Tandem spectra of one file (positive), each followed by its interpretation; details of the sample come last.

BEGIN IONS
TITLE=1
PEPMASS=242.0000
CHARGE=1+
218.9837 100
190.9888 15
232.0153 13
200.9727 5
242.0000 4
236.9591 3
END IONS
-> Reads as inorganic or metal-containing ion. Estimated probability 0.80. Retention 39 s.

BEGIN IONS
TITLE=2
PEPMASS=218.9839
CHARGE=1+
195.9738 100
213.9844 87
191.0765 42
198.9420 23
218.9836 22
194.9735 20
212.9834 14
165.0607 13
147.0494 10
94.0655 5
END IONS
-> Reads as inorganic or metal-containing ion. Estimated probability 0.80. Retention 39 s.

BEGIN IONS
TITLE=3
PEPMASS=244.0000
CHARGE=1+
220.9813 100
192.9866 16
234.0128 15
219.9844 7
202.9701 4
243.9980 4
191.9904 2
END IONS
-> Reads as inorganic or metal-containing ion. Estimated probability 0.80. Retention 41 s.

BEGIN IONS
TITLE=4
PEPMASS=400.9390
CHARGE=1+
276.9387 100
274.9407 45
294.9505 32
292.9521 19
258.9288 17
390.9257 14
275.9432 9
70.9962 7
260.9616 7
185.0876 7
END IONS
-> Reads as inorganic or metal-containing ion. Estimated probability 0.80. Retention 42 s.

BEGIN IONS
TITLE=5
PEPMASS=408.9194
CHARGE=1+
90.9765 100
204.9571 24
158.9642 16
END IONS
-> Reads as inorganic or metal-containing ion. Estimated probability 0.80. Retention 44 s.

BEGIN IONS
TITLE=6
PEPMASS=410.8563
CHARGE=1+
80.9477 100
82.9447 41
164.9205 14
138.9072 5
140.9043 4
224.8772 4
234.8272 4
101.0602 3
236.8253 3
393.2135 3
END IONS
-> Reads as inorganic or metal-containing ion. Estimated probability 0.80. Retention 45 s.

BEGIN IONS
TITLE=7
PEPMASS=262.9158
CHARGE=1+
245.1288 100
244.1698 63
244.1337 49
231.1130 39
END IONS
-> Reads as inorganic or metal-containing ion. This scan alone may not settle the call. Estimated probability 0.78. Retention 46 s.

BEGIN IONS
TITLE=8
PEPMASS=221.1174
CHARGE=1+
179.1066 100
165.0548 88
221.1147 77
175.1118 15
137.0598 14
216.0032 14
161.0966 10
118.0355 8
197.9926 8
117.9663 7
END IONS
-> Losses from the precursor: C2H2O to 179.1066, CH2O2 to 175.1118, C4H8 to 165.0548, C2H4O2 to 161.0966. Ranked ion formulas (unconfirmed): C13H17O3+, score 0.85. Assuming C13H17O3+: main product ions: 179.1066 C11H15O2+, 175.1118 C12H15O+, 165.0548 C9H9O3+, 161.0966 C11H13O+, 137.0598 C8H9O2+. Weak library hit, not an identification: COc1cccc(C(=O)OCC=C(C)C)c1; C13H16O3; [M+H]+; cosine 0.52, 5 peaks. Retention 58 s.

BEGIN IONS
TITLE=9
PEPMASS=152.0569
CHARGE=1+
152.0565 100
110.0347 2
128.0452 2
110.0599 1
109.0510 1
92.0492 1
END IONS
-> Composition C5H6N5O+; not identified further. Retention 61 s.

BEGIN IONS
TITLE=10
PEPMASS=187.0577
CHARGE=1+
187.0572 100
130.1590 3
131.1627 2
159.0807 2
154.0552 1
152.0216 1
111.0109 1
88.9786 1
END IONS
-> Reads as inorganic or metal-containing ion. This scan alone may not settle the call. Estimated probability 0.78. Retention 63 s.

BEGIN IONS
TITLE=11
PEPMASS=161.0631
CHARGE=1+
161.0616 100 C7H13O2S+ precursor
99.0438 76 C5H7O2+ loss of C2H6S
105.0697 16
133.1011 12
71.0489 12 C4H7O+ loss of C3H6OS
133.0650 8
61.0105 8 C2H5S+
143.0856 5
146.0731 5
133.0752 4
END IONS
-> Ion formula probably C7H13O2S+. This spectrum alone may not be enough to confirm it. Estimated probability 0.70. Retention 64 s.

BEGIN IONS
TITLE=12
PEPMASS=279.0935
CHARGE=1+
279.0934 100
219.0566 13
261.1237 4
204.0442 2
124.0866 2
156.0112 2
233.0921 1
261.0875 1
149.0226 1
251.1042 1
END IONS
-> Ion formula probably C18H16OP+. This scan alone may not settle the call. Retention 65 s.

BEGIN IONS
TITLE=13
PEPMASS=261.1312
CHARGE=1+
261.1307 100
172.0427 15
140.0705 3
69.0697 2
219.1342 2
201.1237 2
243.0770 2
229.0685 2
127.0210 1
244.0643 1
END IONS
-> Ion formula probably C10H22NaO6+. This ion alone may not settle the call. Retention 65 s.

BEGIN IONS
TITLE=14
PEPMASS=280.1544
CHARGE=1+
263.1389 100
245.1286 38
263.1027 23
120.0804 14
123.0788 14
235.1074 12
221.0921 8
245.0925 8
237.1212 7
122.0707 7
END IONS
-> Reads as metal adduct ion. Estimated probability 0.63. Retention 69 s.

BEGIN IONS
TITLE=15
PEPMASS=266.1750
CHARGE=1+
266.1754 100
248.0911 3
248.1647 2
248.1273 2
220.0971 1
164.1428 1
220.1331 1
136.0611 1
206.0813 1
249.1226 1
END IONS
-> Ion formula probably C15H24NO3+. Retention 73 s.

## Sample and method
Source given for the study: environmental samples
Acquired on: Q Exactive
Preparation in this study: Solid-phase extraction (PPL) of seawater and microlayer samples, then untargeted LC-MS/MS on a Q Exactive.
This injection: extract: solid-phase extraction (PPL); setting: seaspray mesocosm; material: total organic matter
Title: Environmental MEtabolomics from SEASCAPE Ocean Seaspray Mesocosm Experiment 2019
Tags: Environmental Metabolomics, Seaspray Aerosol, DOM, Dissolved Organic Matter, Exometabolome
